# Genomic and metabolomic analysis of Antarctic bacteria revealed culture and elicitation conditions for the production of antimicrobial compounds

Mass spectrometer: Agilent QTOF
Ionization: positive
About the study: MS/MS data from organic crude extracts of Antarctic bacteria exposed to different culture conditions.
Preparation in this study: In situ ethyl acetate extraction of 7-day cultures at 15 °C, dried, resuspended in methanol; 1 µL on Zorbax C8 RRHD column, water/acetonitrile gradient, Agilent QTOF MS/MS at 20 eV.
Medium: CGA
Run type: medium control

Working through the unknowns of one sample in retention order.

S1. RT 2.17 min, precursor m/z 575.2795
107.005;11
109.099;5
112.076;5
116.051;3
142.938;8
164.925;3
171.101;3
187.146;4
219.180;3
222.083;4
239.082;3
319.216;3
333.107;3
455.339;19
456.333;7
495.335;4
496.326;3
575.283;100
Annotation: Tentative composition C26H43N2O12+. This ion alone may not settle the call.

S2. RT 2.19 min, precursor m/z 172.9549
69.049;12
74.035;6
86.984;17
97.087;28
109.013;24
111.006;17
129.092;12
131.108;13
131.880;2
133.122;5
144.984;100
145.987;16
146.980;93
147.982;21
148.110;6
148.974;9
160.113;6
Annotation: Tentative composition C8H3ClK+. Some main peaks are unassigned, so the spectrum may be mixed.

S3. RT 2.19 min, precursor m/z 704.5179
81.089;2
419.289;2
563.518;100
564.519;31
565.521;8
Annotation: Tentative composition C34H74NO13+. This scan alone may not settle the call.

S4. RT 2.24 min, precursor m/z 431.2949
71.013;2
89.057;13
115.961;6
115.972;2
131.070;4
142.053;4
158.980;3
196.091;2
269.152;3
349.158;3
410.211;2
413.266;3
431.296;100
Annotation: Tentative composition C21H44NaO7+. This ion alone may not settle the call.

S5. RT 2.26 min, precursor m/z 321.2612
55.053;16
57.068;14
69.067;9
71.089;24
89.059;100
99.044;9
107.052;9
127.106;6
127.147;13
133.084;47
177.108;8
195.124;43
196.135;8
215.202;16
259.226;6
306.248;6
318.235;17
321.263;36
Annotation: C17H37O5+; most likely C17H36O5 as [M+H]+. No structure assigned. This scan alone may not settle the call.
Peak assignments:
321.263: C17H37O5+ precursor
259.226: C15H31O3+ (C2H6O2 lost)
127.147: C9H19+ (C8H18O5 lost)
99.044: C5H7O2+
55.053: C4H7+
Chance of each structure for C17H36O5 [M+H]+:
0.31 2-[2-[2-(2-nonoxyethoxy)ethoxy]ethoxy]ethanol, CCCCCCCCCOCCOCCOCCOCCO
0.03 2-[2-[2-[2-(3-methyloctoxy)ethoxy]ethoxy]ethoxy]ethanol, CCCCCC(C)CCOCCOCCOCCOCCO
0.03 2-[2-[2-(2-nonan-2-yloxyethoxy)ethoxy]ethoxy]ethanol, CCCCCCCC(C)OCCOCCOCCOCCO
0.03 2-[2-[2-[2-(6-methyloctoxy)ethoxy]ethoxy]ethoxy]ethanol, CCC(C)CCCCCOCCOCCOCCOCCO
0.60 none of these

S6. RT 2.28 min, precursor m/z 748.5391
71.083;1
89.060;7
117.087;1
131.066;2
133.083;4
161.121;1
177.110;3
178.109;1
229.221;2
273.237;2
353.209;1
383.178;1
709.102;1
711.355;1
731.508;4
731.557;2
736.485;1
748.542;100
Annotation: [M+NH4]+ of C36H74O14; a weak lead is CCCCCCCCCCOCCOCCOCCOCCOCCOCCOCCOCCOCCOCCOCCOCCOCCO or something close to it.

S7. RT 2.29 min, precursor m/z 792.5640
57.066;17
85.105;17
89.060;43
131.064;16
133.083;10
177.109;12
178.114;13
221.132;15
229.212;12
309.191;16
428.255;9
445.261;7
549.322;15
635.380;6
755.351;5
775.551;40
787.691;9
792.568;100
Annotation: Tentative composition C38H82NO15+. This scan alone may not settle the call.

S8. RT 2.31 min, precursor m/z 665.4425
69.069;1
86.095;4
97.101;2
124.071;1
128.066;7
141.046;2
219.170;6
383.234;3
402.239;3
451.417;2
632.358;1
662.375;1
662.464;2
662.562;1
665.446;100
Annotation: Low-mass fragments fit 97.101 C7H13+, 86.095 C5H12N+, 69.069 C5H9+. Commonly read as 86.095 (leucine or isoleucine immonium), though other structures fit.

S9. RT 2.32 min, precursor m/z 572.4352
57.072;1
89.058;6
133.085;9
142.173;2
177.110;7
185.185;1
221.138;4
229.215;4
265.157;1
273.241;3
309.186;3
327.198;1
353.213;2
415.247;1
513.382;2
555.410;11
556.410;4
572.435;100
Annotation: [M+NH4]+ of C28H58O10; a weak lead is CCCCCCCCCCOCCOCCOCCOCCOCCOCCOCCOCCOCCO or something close to it.
Peak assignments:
572.435: C28H62NO10+ precursor
555.410: C28H59O10+ (NH3 lost)
327.198: C14H31O8+
273.241: C16H33O3+
265.157: C19H21O+
229.215: C14H29O2+
221.138: C10H21O5+
177.110: C8H17O4+
133.085: C6H13O3+
89.058: C4H9O2+
Chance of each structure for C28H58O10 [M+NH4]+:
0.38 CCCCCCCCCCOCCOCCOCCOCCOCCOCCOCCOCCOCCO
0.62 none of these

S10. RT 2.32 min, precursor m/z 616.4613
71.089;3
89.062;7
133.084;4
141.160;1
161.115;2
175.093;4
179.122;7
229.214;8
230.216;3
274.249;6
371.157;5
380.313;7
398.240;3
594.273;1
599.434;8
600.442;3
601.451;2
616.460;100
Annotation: Tentative composition C30H66NO11+. This scan alone may not settle the call.

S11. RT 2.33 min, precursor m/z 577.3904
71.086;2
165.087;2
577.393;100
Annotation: C28H58NaO10+; most likely C28H58O10 as [M+Na]+. No structure assigned. This ion alone may not settle the call.
Peak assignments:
577.393: C28H58NaO10+ precursor
71.086: C5H11+

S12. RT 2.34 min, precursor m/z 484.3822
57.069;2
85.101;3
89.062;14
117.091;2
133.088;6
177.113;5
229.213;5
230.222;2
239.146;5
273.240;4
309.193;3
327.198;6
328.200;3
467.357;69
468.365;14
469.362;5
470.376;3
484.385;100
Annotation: [M+NH4]+ of C24H50O8; a weak lead is CCCCCCCCCCOCCOCCOCCOCCOCCOCCOCCO or something close to it. Likely class: Organooxygen compounds.
Peak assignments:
484.385: C24H54NO8+ precursor
467.357: C24H51O8+ (NH3 lost)
327.198: C14H31O8+ (C10H23N lost)
239.146: C10H23O6+
229.213: C14H29O2+
177.113: C8H17O4+
85.101: C6H13+
Chance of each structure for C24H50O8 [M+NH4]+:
0.57 CCCCCCCCCCOCCOCCOCCOCCOCCOCCOCCO
0.06 CC(C)CCCCCCCOCCOCCOCCOCCOCCOCCOCCO
0.37 none of these

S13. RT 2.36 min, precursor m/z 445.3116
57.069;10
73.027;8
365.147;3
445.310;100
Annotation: [M+Na]+ of C22H46O7; a weak lead is CCCCCCCCCCOCCOCCOCCOCCOCCOCCO or something close to it. This ion alone may not settle the call.
Peak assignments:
445.310: C22H46NaO7+ precursor
73.027: C3H5O2+
57.069: C4H9+

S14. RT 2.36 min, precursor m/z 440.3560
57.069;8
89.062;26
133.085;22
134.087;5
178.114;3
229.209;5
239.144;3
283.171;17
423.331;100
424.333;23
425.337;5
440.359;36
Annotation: C22H50NO7+; most likely C22H46O7 as [M+NH4]+. No structure assigned. Likely class: Organooxygen compounds. This scan alone may not settle the call.
Peak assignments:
440.359: C22H50NO7+ precursor
423.331: C22H47O7+ (NH3 lost)
133.085: C6H13O3+
57.069: C4H9+
Chance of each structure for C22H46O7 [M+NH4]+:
0.41 CCCCCCCCCCOCCOCCOCCOCCOCCOCCO
0.05 CC(C)CCCCCCCOCCOCCOCCOCCOCCOCCO
0.54 none of these

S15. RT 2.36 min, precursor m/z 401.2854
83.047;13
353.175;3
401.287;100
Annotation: [M+Na]+ of C20H42O6; a weak lead is 2-[2-[2-[2-(2-decoxyethoxy)ethoxy]ethoxy]ethoxy]ethanol, CCCCCCCCCCOCCOCCOCCOCCOCCO or something close to it. Likely class: Organooxygen compounds. This ion alone may not settle the call.
Peak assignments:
401.287: C20H42NaO6+ precursor
83.047: C3H8NaO+

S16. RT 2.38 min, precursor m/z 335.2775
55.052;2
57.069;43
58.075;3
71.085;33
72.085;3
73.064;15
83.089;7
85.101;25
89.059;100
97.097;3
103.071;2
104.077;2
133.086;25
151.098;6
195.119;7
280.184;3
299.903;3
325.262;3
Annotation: [M+H]+ of C18H38O5; a weak lead is 2-[2-[2-(2-decoxyethoxy)ethoxy]ethoxy]ethanol, CCCCCCCCCCOCCOCCOCCOCCO or something close to it. Likely class: Organooxygen compounds.
Peak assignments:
85.101: C6H13+
73.064: C4H9O+
71.085: C5H11+
57.069: C4H9+
Chance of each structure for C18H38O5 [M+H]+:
0.69 2-[2-[2-(2-decoxyethoxy)ethoxy]ethoxy]ethanol, CCCCCCCCCCOCCOCCOCCOCCO
0.31 none of these

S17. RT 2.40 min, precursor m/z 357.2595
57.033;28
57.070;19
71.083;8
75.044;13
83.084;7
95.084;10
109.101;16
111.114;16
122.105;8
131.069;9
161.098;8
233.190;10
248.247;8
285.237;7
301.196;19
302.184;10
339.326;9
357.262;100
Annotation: Tentative composition C20H37O5+. This scan alone may not settle the call.

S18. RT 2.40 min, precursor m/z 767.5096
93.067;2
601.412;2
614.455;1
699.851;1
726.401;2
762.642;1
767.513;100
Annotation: C37H76NaO14+; most likely C37H76O14 as [M+Na]+. No structure assigned. Likely class: Organooxygen compounds. This ion alone may not settle the call.
Peak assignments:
767.513: C37H76NaO14+ precursor
601.412: C29H61O12+ (C8H15NaO2 lost)

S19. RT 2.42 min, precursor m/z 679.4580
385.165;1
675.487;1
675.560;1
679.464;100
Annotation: Tentative composition C33H68NaO12+. This ion alone may not settle the call.

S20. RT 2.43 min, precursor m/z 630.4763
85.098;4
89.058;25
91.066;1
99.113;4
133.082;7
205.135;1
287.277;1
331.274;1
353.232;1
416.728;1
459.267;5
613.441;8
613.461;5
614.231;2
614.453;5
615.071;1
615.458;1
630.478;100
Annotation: Tentative composition C31H68NO11+.

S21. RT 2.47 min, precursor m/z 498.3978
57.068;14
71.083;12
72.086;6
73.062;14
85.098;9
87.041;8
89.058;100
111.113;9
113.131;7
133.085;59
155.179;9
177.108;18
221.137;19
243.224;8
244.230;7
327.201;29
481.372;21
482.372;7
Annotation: [M+NH4]+ of C25H52O8; a weak lead is CCCCCCCCCCCOCCOCCOCCOCCOCCOCCOCCO or something close to it. Likely class: Organooxygen compounds.
Peak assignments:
481.372: C25H53O8+ (NH3 lost)
327.201: C14H31O8+ (C11H25N lost)
221.137: C10H21O5+
155.179: C11H23+
133.085: C6H13O3+
113.131: C8H17+
89.058: C4H9O2+
57.068: C4H9+
Chance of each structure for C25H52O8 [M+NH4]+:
0.52 CCCCCCCCCCCOCCOCCOCCOCCOCCOCCOCCO
0.48 none of these

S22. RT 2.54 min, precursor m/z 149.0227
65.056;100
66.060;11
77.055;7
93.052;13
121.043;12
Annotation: The ion is C8H5O3+. This scan alone may not settle the call. Some main peaks are unassigned, so the spectrum may be mixed.

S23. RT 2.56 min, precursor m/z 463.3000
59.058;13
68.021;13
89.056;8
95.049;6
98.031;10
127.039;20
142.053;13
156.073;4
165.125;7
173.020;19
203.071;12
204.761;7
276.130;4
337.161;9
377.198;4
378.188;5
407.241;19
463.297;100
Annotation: C25H44NaO6+; most likely C25H44O6 as [M+Na]+. No structure assigned. This scan alone may not settle the call.
Peak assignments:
463.297: C25H44NaO6+ precursor
407.241: C21H36NaO6+ (C4H8 lost)
337.161: C16H26NaO6+ (C9H18 lost)
203.071: C12H11O3+
127.039: C6H7O3+
95.049: C6H7O+
Chance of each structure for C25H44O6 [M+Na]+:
0.19 CCCCCCC(C)(C)c1ccc(OCCOCCOCCOCCOCCO)cc1
0.03 CCC(C)(C)CC(C)(C)c1ccc(OCCOCCOCCOCCOCCO)cc1 (in silico)
0.78 none of these

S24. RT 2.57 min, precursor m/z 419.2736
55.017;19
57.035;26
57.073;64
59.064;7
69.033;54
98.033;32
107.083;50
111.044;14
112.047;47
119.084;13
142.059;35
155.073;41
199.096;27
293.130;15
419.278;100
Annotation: Low-mass fragments fit 142.059 C5H8N3O2+, 57.035 C3H5O+, 55.017 C3H3O+.

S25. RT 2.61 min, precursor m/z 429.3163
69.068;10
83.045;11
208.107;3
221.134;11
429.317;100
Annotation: The ion is C22H46NaO6+. Likely class: Organooxygen compounds. This ion alone may not settle the call.
Peak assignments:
429.317: C22H46NaO6+ precursor
83.045: C3H8NaO+
69.068: C5H9+
